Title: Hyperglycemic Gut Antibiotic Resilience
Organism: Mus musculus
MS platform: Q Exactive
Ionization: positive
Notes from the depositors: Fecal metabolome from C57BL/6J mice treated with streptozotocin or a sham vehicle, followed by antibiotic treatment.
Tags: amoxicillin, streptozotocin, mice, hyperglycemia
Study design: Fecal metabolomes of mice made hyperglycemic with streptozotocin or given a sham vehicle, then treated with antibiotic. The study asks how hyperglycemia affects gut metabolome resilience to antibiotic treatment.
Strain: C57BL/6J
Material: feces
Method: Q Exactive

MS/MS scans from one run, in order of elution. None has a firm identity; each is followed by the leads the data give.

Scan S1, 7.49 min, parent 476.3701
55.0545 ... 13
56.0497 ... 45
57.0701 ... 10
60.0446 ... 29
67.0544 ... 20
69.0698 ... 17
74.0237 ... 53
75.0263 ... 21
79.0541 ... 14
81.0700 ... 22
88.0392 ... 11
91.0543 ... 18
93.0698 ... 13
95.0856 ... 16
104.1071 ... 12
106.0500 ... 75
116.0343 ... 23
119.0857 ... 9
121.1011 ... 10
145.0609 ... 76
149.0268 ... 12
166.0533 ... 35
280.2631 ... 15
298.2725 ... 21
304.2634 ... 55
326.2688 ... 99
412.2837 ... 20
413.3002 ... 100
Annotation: Best ion formula, uncertain: C24H50N3O6+. Confidence 0.74.
Peak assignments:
  55.0545 C4H7+
  56.0497 C3H6N+
  57.0701 C4H9+
  60.0446 C2H6NO+
  67.0544 C5H7+
  69.0698 C5H9+
  74.0237 C2H4NO2+
  79.0541 C6H7+
  81.0700 C6H9+
  88.0392 C3H6NO2+
  91.0543 C7H7+
  93.0698 C7H9+
  95.0856 C7H11+
  104.1071 C5H14NO+
  106.0500 C3H8NO3+
  116.0343 C4H6NO3+
  119.0857 C9H11+
  121.1011 C9H13+
  145.0609 C5H9N2O3+
  280.2631 C18H34NO+
  326.2688 C19H36NO3+
  413.3002 C22H41N2O5+ (loss of C2H9NO)

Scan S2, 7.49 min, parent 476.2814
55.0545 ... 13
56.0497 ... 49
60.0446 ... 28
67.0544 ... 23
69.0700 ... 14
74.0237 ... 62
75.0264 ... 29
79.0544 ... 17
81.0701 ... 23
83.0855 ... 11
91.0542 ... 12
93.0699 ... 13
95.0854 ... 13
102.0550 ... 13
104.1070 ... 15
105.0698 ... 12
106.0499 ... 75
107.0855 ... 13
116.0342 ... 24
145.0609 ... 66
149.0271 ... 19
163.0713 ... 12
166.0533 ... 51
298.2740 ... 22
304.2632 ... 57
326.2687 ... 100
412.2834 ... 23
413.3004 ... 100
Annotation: By mass alone: 145.0609 C5H9N2O3+, 116.0342 C4H6NO3+, 107.0855 C8H11+, 106.0499 C3H8NO3+, 105.0698 C8H9+, 104.1070 C5H14NO+, 102.0550 C4H8NO2+, 95.0854 C7H11+, 93.0699 C7H9+, 91.0542 C7H7+, 83.0855 C6H11+, 81.0701 C6H9+, 79.0544 C6H7+, 74.0237 C2H4NO2+, 69.0700 C5H9+, 67.0544 C5H7+, 60.0446 C2H6NO+, 56.0497 C3H6N+, 55.0545 C4H7+.

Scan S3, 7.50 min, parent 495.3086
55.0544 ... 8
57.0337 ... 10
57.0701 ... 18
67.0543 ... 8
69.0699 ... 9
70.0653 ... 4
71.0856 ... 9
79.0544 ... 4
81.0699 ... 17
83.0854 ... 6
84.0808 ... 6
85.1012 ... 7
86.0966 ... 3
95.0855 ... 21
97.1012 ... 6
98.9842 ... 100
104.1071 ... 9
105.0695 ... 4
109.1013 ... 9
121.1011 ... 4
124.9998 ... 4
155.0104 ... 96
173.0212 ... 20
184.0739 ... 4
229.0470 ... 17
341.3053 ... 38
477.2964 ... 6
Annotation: Likely formula C24H47O8P ([M+H]+, ion C24H48O8P+). Confidence 0.96.
Peak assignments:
  55.0544 C4H7+
  57.0337 C3H5O+
  57.0701 C4H9+
  67.0543 C5H7+
  69.0699 C5H9+
  71.0856 C5H11+
  79.0544 C6H7+
  81.0699 C6H9+
  83.0854 C6H11+
  85.1012 C6H13+
  95.0855 C7H11+
  97.1012 C7H13+
  98.9842 H4O4P+
  109.1013 C8H13+
  124.9998 C2H6O4P+
  155.0104 C3H8O5P+
  173.0212 C3H10O6P+
  229.0470 C6H14O7P+
  341.3053 C21H41O3+
  477.2964 C24H46O7P+ (loss of H2O)
